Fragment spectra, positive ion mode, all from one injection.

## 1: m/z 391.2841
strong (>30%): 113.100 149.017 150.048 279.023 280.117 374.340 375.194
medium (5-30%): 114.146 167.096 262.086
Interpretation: Ion formula C24H39O4+; adduct and structure open. This scan alone may not settle the call. Much of the strong signal is not assigned to this ion. Observed at 686 s.

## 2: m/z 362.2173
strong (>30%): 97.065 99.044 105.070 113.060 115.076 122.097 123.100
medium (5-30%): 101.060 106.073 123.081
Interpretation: Ion formula C17H32NO7+; adduct and structure open. This scan alone may not settle the call. (p = 0.95). Observed at 721 s.

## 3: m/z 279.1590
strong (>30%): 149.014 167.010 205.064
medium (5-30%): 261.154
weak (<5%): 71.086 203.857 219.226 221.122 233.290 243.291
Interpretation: Ion formula C16H23O4+; adduct and structure open. This scan alone may not settle the call. Much of the strong signal is not assigned to this ion. Observed at 720 s.

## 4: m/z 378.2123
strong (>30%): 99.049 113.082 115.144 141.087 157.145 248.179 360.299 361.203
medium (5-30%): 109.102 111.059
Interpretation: By mass alone: 157.145 C7H17N4+, 113.082 C4H9N4+. Observed at 700 s.

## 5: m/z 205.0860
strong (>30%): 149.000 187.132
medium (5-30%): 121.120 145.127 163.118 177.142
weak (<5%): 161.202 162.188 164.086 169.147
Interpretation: Ion formula probably C12H13O3+. This scan alone may not settle the call. Much of the strong signal is not assigned to this ion. Observed at 714 s.

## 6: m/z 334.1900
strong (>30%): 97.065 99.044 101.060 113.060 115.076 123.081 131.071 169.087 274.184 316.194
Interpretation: By mass alone: 115.076 C6H11O2+, 101.060 C5H9O2+, 97.065 C6H9O+. Observed at 701 s.

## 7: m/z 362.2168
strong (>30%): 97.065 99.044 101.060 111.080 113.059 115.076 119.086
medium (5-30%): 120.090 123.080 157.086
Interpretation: Ion C17H32NO7+, likely [M+NH4]+ of C17H28O7; structure open. (p = 0.77). Observed at 689 s.

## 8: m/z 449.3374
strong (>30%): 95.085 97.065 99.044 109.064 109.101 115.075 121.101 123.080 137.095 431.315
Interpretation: Ion formula C26H45N2O4+; adduct and structure open. This scan alone may not settle the call. (p = 0.91). Observed at 707 s.

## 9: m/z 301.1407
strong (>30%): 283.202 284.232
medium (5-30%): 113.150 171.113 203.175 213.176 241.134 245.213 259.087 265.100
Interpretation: Ion formula C16H22NaO4+; adduct and structure open. This ion alone may not settle the call. Much of the strong signal is not assigned to this ion. Observed at 693 s.

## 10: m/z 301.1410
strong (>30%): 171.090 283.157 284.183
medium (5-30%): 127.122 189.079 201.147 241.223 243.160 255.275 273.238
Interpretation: Ion formula probably C16H22NaO4+. This scan alone may not settle the call. Much of the strong signal is not assigned to this ion. Observed at 716 s.

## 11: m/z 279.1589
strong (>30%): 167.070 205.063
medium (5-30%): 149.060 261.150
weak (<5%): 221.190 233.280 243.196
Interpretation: Ion formula probably C16H23O4+. Much of the strong signal is not assigned to this ion. Observed at 699 s.

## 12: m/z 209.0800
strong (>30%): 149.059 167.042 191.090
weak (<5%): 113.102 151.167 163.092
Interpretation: Neutral losses: C2H4O2 to 149.059. Ion formula C11H13O4+; adduct and structure open. This scan alone may not settle the call. Much of the strong signal is not assigned to this ion. Observed at 719 s.

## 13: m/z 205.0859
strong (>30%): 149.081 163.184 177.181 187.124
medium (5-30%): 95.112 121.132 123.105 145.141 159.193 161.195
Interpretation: Ion formula probably C12H13O3+. This scan alone may not settle the call. Much of the strong signal is not assigned to this ion. Observed at 705 s.

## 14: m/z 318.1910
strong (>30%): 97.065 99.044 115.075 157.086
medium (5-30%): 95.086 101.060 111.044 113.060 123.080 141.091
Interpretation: Main product ions: 157.086 C8H13O3+, 99.044 C5H7O2+, 97.065 C6H9O+. Ion C15H28NO6+, likely [M+NH4]+ of C15H24O6; structure open. (p = 0.87). Observed at 707 s.
Chance of each structure for C15H24O6 [M+NH4]+: CC=COC1C(C2COC(C)(C)O2)OC2OC(C)(C)OC21 (0.11) | not listed (0.89)

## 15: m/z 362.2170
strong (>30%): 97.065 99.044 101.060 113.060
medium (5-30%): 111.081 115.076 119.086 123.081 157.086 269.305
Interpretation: Peaks explained: 157.086 C8H13O3+, 123.081 C8H11O+, 113.060 C6H9O2+, 101.060 C5H9O2+, 99.044 C5H7O2+, 97.065 C6H9O+. Ion C17H32NO7+, likely [M+NH4]+ of C17H28O7; structure open. (p = 0.78). Observed at 711 s.

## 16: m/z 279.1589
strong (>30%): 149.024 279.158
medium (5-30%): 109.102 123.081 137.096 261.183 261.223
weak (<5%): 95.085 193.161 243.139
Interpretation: Fragments: 149.024 C8H5O3+, 137.096 C9H13O+. Ion C16H23O4+, likely [M+H]+ of C16H22O4; structure open. Class: Benzene and substituted derivatives. (p = 0.94). Observed at 710 s.
Chance of each structure for C16H22O4 [M+H]+: Dibutyl phthalate, CCCCOC(=O)c1ccccc1C(=O)OCCCC (0.30) | Diisobutyl phthalate, CC(C)COC(=O)c1ccccc1C(=O)OCC(C)C (0.07) | MEHP, CCCCC(CC)COC(=O)c1ccccc1C(=O)O (0.05) | not listed (0.58)

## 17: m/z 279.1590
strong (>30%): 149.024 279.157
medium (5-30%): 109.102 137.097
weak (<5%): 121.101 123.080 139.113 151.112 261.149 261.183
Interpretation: [M+H]+ of C16H22O4; a weak lead is Dibutyl phthalate, CCCCOC(=O)c1ccccc1C(=O)OCCCC or something close to it. Class: Benzene and substituted derivatives. (p = 0.50). Observed at 720 s.
Chance of each structure for C16H22O4 [M+H]+: Dibutyl phthalate, CCCCOC(=O)c1ccccc1C(=O)OCCCC (0.50) | Diisobutyl phthalate, CC(C)COC(=O)c1ccccc1C(=O)OCC(C)C (0.07) | MEHP, CCCCC(CC)COC(=O)c1ccccc1C(=O)O (0.05) | not listed (0.38)

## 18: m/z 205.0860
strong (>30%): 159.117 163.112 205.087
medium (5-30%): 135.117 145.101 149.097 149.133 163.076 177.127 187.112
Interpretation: Neutral losses: C2H2O to 163.076. Ion formula probably C12H13O3+. This scan alone may not settle the call. Observed at 714 s.

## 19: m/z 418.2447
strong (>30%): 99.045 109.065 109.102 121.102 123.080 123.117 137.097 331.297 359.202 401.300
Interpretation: Ion formula probably C20H36NO8+. This scan alone may not settle the call. Observed at 680 s.

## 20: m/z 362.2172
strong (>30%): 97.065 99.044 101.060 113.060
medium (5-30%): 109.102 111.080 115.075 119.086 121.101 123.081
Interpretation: Ion C17H32NO7+, likely [M+NH4]+ of C17H28O7; structure open. (p = 0.77). Observed at 700 s.

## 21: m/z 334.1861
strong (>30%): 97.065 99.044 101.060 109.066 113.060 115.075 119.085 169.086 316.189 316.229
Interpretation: Ion formula probably C15H28NO7+. The call may need more than this one scan. (p = 0.81). Observed at 714 s.

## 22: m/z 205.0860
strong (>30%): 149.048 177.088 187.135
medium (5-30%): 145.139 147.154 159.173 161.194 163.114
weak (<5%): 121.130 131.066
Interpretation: Ion formula probably C12H13O3+. This scan alone may not settle the call. Much of the strong signal is not assigned to this ion. Observed at 680 s.

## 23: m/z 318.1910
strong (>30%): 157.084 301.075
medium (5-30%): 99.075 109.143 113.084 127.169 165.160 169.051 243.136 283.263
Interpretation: Ion formula C15H28NO6+; adduct and structure open. This scan alone may not settle the call. Much of the strong signal is not assigned to this ion. Observed at 708 s.

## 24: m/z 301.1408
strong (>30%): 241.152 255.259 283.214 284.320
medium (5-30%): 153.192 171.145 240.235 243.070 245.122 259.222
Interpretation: Ion formula C16H22NaO4+; adduct and structure open. This ion alone may not settle the call. Much of the strong signal is not assigned to this ion. Observed at 704 s.

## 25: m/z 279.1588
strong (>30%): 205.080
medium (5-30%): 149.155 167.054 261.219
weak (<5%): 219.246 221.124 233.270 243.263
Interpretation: Ion formula C16H23O4+; adduct and structure open. This scan alone may not settle the call. Much of the strong signal is not assigned to this ion. Observed at 688 s.

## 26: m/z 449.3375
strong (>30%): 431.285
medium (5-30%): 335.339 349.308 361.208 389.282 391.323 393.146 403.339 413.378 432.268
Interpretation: Ion formula probably C26H45N2O4+. This scan alone may not settle the call. Much of the strong signal is not assigned to this ion. Observed at 718 s.

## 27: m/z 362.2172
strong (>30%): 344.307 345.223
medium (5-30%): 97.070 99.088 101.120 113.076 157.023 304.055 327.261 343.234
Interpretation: Ion formula C17H32NO7+; adduct and structure open. This scan alone may not settle the call. Much of the strong signal is not assigned to this ion. Observed at 701 s.

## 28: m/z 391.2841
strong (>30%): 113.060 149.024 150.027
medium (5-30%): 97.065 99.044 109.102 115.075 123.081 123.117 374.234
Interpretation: Ion C24H39O4+, likely [M+H]+ of C24H38O4; structure open. Class: Benzene and substituted derivatives. (p = 0.82). Observed at 685 s.

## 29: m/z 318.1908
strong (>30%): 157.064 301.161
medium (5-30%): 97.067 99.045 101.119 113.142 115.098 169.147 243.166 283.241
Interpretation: Ion formula C15H28NO6+; adduct and structure open. This scan alone may not settle the call. Observed at 696 s.

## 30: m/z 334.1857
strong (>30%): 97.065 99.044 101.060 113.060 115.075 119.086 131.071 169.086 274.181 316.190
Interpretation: By mass alone: 101.060 C5H9O2+, 99.044 C5H7O2+, 97.065 C6H9O+. Observed at 689 s.

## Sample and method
Species: Homo sapiens
Instrument: LTQ Orbitrap Velos
Study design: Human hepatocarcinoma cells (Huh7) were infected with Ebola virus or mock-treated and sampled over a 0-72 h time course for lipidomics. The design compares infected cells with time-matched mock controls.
Sample metadata: method: lipidomics LC-MS/MS positive mode, LTQ Orbitrap Velos; extract: chloroform/methanol lipid phase (MPLEx); treatment: Ebola virus infection; material: hepatocarcinoma cell line cells; time: 48 h
Title: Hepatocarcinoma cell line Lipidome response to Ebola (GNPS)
